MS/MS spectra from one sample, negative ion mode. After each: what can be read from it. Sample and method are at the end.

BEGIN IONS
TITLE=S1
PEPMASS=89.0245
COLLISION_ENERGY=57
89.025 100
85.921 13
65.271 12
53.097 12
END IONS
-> Tentative composition C3H5O3-. A better scan would help confirm this. Retention time: 8.3 min.

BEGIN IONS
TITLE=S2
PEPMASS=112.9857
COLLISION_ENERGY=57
112.986 4 precursor
68.996 100 CF3- (CO2 lost)
END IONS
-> [M-H]- of C2HF3O2; best candidate, uncertain: Trifluoroacetic acid, O=C(O)C(F)(F)F. Likely class: Carboxylic acids and derivatives. A better scan would help confirm this. Confidence 0.59. Retention time: 8.3 min.
Ranked candidates for C2HF3O2 [M-H]-: Trifluoroacetic acid, O=C(O)C(F)(F)F (59%) | 2,2-difluoro-2-hydroxyacetyl fluoride, O=C(F)C(O)(F)F (6%) | 3,3,4-trifluorodioxetane, FC1OOC1(F)F (4%) | none of these (31%)

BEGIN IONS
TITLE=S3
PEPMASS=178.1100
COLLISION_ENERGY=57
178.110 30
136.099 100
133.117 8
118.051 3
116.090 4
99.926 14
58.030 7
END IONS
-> Neutral losses: C2H2O to 136.099. Formula: undetermined. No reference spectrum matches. Retention time: 8.3 min.

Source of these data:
Source given for the study: Eggerthella lenta
Mass spectrometer: Thermo Q Exactive HF hybrid Orbitrap
Sample metadata: time point: TP3; material: Bacterial culture supernatant; sample: HR_2243_TP3i_1; arg group: HR; strain: 2243
Title: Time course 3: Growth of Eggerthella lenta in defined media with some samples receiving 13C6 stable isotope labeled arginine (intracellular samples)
